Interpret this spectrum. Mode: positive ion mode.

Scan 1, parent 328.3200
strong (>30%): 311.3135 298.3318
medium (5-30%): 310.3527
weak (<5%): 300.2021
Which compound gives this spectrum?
Ion formula probably C20H42NO2+. Much of the strong signal is not assigned to this ion. tR 2123 s.

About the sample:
Source: Homo sapiens
MS platform: LTQ Orbitrap Velos
Treatment: icMERS-CoV infection
Method: lipidomics LC-MS/MS, HSST3 column, positive mode
Time: 24 h
Material: primary lung fibroblasts
Dataset: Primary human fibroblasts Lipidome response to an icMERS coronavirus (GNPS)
